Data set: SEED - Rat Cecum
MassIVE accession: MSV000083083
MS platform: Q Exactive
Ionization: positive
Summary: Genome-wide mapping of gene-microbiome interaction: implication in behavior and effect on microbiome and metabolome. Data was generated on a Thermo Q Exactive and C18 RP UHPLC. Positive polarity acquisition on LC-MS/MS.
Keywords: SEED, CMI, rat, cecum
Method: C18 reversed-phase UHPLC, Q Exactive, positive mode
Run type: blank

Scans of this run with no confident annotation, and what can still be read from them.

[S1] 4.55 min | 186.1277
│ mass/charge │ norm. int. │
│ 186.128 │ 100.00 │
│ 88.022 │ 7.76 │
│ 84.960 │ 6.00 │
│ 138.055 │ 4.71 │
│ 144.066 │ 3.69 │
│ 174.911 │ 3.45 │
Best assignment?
Best ion formula, uncertain: C13H16N+. This ion alone may not settle the call.

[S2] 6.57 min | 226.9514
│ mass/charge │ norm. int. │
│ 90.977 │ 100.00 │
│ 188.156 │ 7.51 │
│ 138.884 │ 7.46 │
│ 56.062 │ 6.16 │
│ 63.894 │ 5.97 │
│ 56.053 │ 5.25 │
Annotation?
Reads as inorganic or metal-containing ion.

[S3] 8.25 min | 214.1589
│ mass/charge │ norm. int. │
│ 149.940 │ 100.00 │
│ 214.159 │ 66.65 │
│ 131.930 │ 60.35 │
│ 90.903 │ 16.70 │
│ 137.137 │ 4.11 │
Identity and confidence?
Reads as inorganic or metal-containing ion.

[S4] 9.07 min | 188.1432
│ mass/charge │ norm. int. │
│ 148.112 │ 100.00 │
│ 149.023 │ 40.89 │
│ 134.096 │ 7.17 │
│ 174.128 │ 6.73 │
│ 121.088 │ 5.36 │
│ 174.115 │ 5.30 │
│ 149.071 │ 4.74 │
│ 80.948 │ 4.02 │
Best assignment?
Best ion formula, uncertain: C13H18N+.
Assigned peaks: 174.128 C12H16N+ loss of CH2 | 148.112 C10H14N+ loss of C3H4 | 134.096 C9H12N+ loss of C4H6
Chance of each structure for C13H19NO [M+H-H2O]+: CC(=O)CC(C)NCCc1ccccc1: 0.19 | none of these: 0.81

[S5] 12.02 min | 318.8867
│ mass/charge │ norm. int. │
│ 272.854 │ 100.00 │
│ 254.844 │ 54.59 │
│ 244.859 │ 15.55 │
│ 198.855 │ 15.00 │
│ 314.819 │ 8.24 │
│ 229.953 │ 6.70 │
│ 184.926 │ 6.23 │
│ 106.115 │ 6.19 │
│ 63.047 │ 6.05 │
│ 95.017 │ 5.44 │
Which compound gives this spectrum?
Reads as inorganic or metal-containing ion.
